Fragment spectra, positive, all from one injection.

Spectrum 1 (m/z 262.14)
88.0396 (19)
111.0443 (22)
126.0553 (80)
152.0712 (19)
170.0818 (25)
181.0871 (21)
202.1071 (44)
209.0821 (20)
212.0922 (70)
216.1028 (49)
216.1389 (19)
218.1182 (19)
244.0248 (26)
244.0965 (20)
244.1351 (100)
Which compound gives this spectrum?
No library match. No confident formula. Low-mass fragments fit 170.0818 C8H12NO3+, 152.0712 C8H10NO2+, 126.0553 C6H8NO2+, 111.0443 C6H7O2+, 88.0396 C3H6NO2+. RT 1.7 min.

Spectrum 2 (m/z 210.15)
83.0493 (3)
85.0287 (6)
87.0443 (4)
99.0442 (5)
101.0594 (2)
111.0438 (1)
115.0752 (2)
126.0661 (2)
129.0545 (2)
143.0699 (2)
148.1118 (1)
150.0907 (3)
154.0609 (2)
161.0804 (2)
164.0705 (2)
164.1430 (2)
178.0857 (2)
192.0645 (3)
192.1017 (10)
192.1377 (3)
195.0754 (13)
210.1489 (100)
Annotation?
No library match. No confident formula. Low-mass fragments fit 115.0752 C6H11O2+, 111.0438 C6H7O2+, 101.0594 C5H9O2+, 99.0442 C5H7O2+, 87.0443 C4H7O2+, 85.0287 C4H5O2+, 83.0493 C5H7O+. RT 1.7 min.

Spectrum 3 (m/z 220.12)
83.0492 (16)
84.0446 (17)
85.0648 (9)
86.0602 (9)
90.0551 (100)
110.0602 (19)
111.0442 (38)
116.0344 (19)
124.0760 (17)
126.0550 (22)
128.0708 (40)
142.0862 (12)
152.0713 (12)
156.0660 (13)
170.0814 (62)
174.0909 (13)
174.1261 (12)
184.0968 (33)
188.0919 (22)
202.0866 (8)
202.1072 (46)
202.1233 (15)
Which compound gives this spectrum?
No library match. No confident formula. Low-mass fragments fit 152.0713 C8H10NO2+, 142.0862 C7H12NO2+, 128.0708 C6H10NO2+, 116.0344 C4H6NO3+, 90.0551 C3H8NO2+, 86.0602 C4H8NO+, 85.0648 C5H9O+, 84.0446 C4H6NO+, 83.0492 C5H7O+. RT 1.7 min.

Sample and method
Source given for the study: environmental samples
Instrument: Q Exactive
This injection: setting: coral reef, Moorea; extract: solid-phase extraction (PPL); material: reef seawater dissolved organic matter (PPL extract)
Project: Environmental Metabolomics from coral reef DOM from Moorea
